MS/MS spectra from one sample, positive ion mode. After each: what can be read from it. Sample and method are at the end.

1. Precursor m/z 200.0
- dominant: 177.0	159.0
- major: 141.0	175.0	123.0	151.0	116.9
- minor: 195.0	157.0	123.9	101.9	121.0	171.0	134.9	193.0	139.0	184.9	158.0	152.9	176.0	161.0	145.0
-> Reads as inorganic or metal-containing ion. RT = 259 s

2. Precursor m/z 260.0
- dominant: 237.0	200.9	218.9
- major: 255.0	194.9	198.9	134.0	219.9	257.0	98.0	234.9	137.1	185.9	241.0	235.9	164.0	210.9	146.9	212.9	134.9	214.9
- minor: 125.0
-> Reads as inorganic or metal-containing ion. RT = 255 s

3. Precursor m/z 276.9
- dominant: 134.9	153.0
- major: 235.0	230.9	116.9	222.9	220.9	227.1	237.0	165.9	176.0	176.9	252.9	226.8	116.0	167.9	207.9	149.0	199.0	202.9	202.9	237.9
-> Reads as inorganic or metal-containing ion. RT = 262 s

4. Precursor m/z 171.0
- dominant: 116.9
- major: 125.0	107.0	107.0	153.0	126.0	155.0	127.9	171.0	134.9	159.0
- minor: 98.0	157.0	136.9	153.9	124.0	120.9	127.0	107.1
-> Reads as inorganic or metal-containing ion. RT = 267 s

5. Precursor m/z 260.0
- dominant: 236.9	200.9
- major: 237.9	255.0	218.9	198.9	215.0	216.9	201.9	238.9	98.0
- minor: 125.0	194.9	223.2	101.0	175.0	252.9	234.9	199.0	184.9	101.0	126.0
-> Reads as inorganic or metal-containing ion. RT = 257 s

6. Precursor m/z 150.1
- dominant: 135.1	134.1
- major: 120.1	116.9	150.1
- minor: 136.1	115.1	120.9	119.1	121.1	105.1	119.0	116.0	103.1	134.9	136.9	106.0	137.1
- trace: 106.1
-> Ion formula probably C10H16N+. RT = 264 s

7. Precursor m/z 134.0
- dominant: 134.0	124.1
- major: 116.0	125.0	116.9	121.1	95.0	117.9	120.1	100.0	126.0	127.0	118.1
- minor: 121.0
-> Reads as inorganic or metal-containing ion. A better scan would help confirm this. RT = 264 s

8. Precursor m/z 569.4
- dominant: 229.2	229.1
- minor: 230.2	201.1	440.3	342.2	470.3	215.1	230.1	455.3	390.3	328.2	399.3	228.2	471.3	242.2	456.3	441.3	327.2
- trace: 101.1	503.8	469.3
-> Ion formula probably C27H49N6O7+. RT = 260 s

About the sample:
Sample origin: Homo sapiens
MS platform: maXis
Preparation in this study: Sputum extracted sequentially with ethyl acetate then methanol, dried, redissolved in methanol. Bruker maXis qTOF, water/acetonitrile gradient with 0.1% formic acid, positive mode data-dependent MS/MS.
Method: maXis qTOF, positive mode
Material: sputum
Clinical group: cystic fibrosis
Extract: ethyl acetate then methanol
Dataset: 4y longitudinal
Keywords: cystic fibrosis, sputum
